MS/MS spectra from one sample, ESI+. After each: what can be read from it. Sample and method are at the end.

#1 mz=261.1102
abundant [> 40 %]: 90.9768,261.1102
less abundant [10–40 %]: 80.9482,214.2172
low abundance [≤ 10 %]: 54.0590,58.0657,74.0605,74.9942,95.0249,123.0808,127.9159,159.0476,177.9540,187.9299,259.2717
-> Ion formula C13H18NaO4+; adduct and structure open. Another ion of the same compound would help confirm this. It comes off at 231 s.

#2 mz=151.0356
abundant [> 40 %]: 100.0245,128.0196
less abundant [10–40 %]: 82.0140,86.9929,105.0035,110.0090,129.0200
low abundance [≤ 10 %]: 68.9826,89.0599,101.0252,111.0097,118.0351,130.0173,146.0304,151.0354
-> Probably not a sample metabolite as such: magnesium adduct ion, MgC5H7N2O2+. It comes off at 234 s.

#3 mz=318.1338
abundant [> 40 %]: 201.0552 [C12H9O3+],259.1670
less abundant [10–40 %]: 80.9481,90.9768
low abundance [≤ 10 %]: 53.0346,74.0968 [C4H12N+],92.9781,120.9661,134.9667,156.8177,202.0589,296.3412,305.2569
-> Ion formula C17H20NO5+; adduct and structure open. A better scan would help confirm this. It comes off at 229 s.

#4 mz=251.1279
abundant [> 40 %]: 209.1178 [C12H17O3+ (loss of C2H2O)]
less abundant [10–40 %]: 80.9481,91.8910,100.1123,210.1210
low abundance [≤ 10 %]: 59.0497 [C3H7O+],64.0593,88.0470,95.0856 [C7H11+],126.1279,130.9892,139.0396 [C7H7O3+],139.9493,153.0551 [C8H9O3+ (loss of C6H10O)],164.0548,174.8262,198.1076,226.8102,251.1255 [precursor]
-> Ion formula C14H19O4+; adduct and structure open. A better scan would help confirm this. It comes off at 238 s.

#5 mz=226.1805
abundant [> 40 %]: 90.9768,180.1750 [C12H22N+ (loss of CH2O2)],226.1804 [precursor]
less abundant [10–40 %]: 69.0703 [C5H9+],81.0701 [C6H9+],83.0857 [C6H11+],95.0857 [C7H11+],97.1013 [C7H13+],107.0857 [C8H11+],121.1015 [C9H13+],163.1483 [C12H19+ (loss of CH5NO2)],208.1701 [C13H22NO+ (loss of H2O)],209.1540 [C13H21O2+ (loss of NH3)]
low abundance [≤ 10 %]: 55.0548 [C4H7+],57.0704 [C4H9+],67.0546 [C5H7+],93.0701 [C7H9+],97.0650 [C6H9O+],100.0758 [C5H10NO+],109.1014 [C8H13+],111.0807 [C7H11O+],138.1281 [C9H16N+ (loss of C4H8O2)],149.1327 [C11H17+ (loss of C2H7NO2)],158.9643,173.1328 [C13H17+ (loss of 2 H2O + NH3)],181.1591 [C12H21O+ (loss of CH3NO)],181.1784,198.1860 [C12H24NO+ (loss of CO)]
-> Ion formula probably C13H24NO2+. It comes off at 229 s.

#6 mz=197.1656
abundant [> 40 %]: 153.1389 [C9H17N2+ (loss of C2H4O)],154.1594 [C10H20N+ (loss of HNCO)],197.1654 [precursor]
less abundant [10–40 %]: 62.9822,95.0858 [C7H11+],98.0967 [C6H12N+ (loss of C5H9NO)],113.0713 [C5H9N2O+ (loss of C6H12)],123.0806 [C8H11O+ (loss of C3H10N2)],141.1391 [C8H17N2+ (loss of C3H4O)],168.1626,170.1780
low abundance [≤ 10 %]: 57.0705 [C4H9+],58.0657 [C3H8N+],62.0070,69.0704 [C5H9+],74.0969 [C4H12N+],77.0426,91.8902,91.8927,93.0698 [C7H9+],97.0650 [C6H9O+],137.1331 [C10H17+ (loss of CH4N2O)],154.1420,179.1073
-> Ion formula probably C11H21N2O+. It comes off at 227 s.
Chance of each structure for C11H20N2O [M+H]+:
- CC(C)=CCCC(C)=CCNC(N)=O (in silico), p=10%
- other, p=90%

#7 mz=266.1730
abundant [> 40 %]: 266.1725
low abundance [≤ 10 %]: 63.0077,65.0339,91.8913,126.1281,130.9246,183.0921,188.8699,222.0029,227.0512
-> Ion formula C13H25NNaO3+; adduct and structure open. Another ion of the same compound would help confirm this. It comes off at 230 s.

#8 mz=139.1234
abundant [> 40 %]: 139.1234 [precursor]
less abundant [10–40 %]: 74.0968 [C4H12N+ (loss of C4H3N)],121.0399
low abundance [≤ 10 %]: 50.0743,54.9475,56.9653,66.9134,70.0020,70.0655 [C4H8N+ (loss of C4H7N)],72.0812 [C4H10N+ (loss of C4H5N)],72.9375,81.0338,85.0762 [C4H9N2+ (loss of C4H6)],95.0856 [C7H11+ (loss of CH4N2)],96.0809 [C6H10N+ (loss of C2H5N)],97.0649,97.0763 [C5H9N2+ (loss of C3H6)],97.9912,98.0966 [C6H12N+ (loss of C2H3N)],111.0919 [C6H11N2+ (loss of C2H4)],111.9685,112.0996,112.9671,113.9639,116.9721,119.9081,122.0432,125.1075 [C7H13N2+ (loss of CH2)]
-> Ion formula probably C8H15N2+. The call may need more than this one scan. It comes off at 233 s.

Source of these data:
Source: Homo sapiens
Acquired on: Q Exactive
Material: serum
Project: U19 T1000 Serum Untargeted Metabolomics
